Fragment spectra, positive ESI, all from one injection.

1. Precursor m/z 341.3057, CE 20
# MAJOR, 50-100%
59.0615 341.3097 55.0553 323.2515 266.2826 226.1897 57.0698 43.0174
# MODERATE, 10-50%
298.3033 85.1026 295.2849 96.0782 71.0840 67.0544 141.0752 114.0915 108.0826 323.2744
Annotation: By mass alone: 114.0915 C6H12NO+, 67.0544 C5H7+, 57.0698 C4H9+, 43.0174 C2H3O+. No formula scored well. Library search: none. Observed at 4.4 min.

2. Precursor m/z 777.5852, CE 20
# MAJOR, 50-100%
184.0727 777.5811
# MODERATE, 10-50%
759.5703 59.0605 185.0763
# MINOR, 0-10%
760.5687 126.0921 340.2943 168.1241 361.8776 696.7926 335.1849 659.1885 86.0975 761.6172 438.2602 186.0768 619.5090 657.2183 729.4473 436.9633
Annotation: Ion formula probably C42H83NO9P+. The selected precursor is its M+1 isotope peak. (p = 0.88). Observed at 4.8 min.

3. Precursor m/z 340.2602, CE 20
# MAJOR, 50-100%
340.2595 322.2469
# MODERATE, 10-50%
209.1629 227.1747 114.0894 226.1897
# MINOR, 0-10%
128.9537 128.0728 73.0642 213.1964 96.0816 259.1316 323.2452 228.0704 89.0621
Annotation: Ion formula probably C18H34N3O3+. This spectrum alone may not be enough to confirm it. Observed at 4.8 min.

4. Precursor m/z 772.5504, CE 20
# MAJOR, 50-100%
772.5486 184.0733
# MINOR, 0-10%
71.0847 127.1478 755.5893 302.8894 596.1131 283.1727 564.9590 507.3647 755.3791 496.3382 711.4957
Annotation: Tentatively the lipid PC 34:3;O (C42H78NO9P, [M+H]+). (p = 0.70). Observed at 4.9 min.
Peak assignments: 772.5486 C42H79NO9P+ precursor; 184.0733 C5H15NO4P+; 127.1478 C9H19+; 71.0847 C5H11+

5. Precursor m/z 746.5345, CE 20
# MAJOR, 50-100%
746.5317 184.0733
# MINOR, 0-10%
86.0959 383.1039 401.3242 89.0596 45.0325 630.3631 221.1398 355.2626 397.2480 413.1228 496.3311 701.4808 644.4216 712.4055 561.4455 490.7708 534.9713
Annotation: C40H77NO9P+; most likely C40H76NO9P as [M+H]+. No structure assigned. (p = 0.75). Observed at 4.6 min.
Peak assignments: 746.5317 C40H77NO9P+ precursor; 401.3242 C23H45O5+; 184.0733 C5H15NO4P+; 86.0959 C5H12N+; 45.0325 C2H5O+

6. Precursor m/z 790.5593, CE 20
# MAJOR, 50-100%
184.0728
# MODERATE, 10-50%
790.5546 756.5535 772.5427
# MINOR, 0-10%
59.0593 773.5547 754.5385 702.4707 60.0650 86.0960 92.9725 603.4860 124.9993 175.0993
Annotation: Ion formula probably C42H81NO10P+. (p = 0.69). Observed at 4.7 min.
Peak assignments: 790.5546 C42H81NO10P+ precursor; 754.5385 C42H77NO8P+ (2 H2O lost); 184.0728 C5H15NO4P+

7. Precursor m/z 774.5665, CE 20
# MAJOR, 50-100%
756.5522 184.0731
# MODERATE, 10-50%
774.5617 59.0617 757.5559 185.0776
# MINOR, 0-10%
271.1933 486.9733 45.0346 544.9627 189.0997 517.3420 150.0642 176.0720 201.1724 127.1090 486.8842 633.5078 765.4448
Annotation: Ion formula probably C42H81NO9P+. This ion alone may not settle the call. (p = 0.80). Observed at 4.7 min.
Peak assignments: 774.5617 C42H81NO9P+ precursor; 756.5522 C42H79NO8P+ (H2O lost); 184.0731 C5H15NO4P+

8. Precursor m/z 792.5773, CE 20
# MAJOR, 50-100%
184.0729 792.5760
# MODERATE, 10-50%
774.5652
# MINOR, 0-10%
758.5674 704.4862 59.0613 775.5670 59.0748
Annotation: Likely the lipid PC 34:1;O2 (C42H82NO10P, [M+H]+). (p = 0.80). Observed at 4.8 min.
Peak assignments: 792.5760 C42H83NO10P+ precursor; 774.5652 C42H81NO9P+ (H2O lost); 704.4862 C37H71NO9P+ (C5H12O lost); 184.0729 C5H15NO4P+

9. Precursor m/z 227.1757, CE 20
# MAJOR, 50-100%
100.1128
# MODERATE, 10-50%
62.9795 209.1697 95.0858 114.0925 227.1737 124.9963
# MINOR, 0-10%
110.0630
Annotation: Ion formula probably C12H23N2O2+. This spectrum alone may not be enough to confirm it. (p = 0.84). Observed at 4.7 min.
Peak assignments: 227.1737 C12H23N2O2+ precursor; 100.1128 C6H14N+; 95.0858 C7H11+

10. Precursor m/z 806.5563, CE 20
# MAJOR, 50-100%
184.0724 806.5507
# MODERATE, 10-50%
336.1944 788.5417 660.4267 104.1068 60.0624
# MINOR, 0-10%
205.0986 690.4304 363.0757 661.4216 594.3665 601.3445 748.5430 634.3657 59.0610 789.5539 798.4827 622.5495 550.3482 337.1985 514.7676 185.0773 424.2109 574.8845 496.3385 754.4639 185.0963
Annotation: Ion formula probably C42H81NO11P+. (p = 0.53). Observed at 4.7 min.
Peak assignments: 806.5507 C42H81NO11P+ precursor; 788.5417 C42H79NO10P+ (H2O lost); 205.0986 C9H18O3P+; 184.0724 C5H15NO4P+; 104.1068 C5H14NO+

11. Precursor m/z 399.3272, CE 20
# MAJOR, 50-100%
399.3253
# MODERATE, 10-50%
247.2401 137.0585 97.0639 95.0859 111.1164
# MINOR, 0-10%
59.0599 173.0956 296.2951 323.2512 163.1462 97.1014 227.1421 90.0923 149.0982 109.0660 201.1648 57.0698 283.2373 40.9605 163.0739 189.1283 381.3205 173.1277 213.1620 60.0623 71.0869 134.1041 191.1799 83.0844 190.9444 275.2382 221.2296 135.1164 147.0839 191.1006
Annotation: Ion formula probably C27H43O2+. Observed at 4.6 min.

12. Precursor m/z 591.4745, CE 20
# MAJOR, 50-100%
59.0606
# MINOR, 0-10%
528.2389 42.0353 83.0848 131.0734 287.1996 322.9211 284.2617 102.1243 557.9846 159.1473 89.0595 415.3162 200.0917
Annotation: Candidate ion formulas, none certain: C35H63N2O5+ (60% of fragment height). If C35H63N2O5+: assigned ions: 287.1996 C19H27O2+, 83.0848 C6H11+, 59.0606 C2H7N2+. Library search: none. Observed at 4.9 min.

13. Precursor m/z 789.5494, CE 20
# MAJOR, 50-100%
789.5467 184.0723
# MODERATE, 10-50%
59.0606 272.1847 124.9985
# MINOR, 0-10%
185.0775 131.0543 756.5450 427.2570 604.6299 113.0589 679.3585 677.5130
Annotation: The ion is C42H79NO10P+. Likely class: Glycerophospholipids. The selected precursor is its M+1 isotope peak. (p = 0.97). Observed at 4.6 min.

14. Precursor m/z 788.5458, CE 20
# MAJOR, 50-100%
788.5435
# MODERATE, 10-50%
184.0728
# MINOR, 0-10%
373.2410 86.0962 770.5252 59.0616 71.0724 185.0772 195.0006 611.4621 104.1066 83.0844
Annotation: Likely the lipid PS 36:2 (C42H78NO10P, [M+H]+). (p = 0.82). Observed at 4.4 min.
Peak assignments: 788.5435 C42H79NO10P+ precursor; 184.0728 C5H15NO4P+; 86.0962 C5H12N+

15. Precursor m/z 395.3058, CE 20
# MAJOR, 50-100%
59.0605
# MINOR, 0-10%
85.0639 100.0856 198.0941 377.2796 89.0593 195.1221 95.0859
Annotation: By mass alone: 59.0605 C2H7N2+. Candidate ion formulas, none certain: C26H39N2O+ (41% of fragment height). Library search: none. Observed at 4.4 min.

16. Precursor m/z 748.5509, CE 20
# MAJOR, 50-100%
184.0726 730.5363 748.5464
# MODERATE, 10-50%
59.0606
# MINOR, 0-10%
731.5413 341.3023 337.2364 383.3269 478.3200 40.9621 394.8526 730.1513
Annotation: Losses from the precursor: H2O to 730.5363. By mass alone: 59.0606 C2H7N2+. No formula scored well. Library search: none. Observed at 4.6 min.

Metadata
Source given for the study: Mesocricetus auratus
MS platform: Agilent 6545 QTOF
Sample metadata: material: Brain; chromatography: Reversed phase; Agilent InfinityLab Poroshell 120 EC-C18 (100 x 3mm,2.7um)
Dataset: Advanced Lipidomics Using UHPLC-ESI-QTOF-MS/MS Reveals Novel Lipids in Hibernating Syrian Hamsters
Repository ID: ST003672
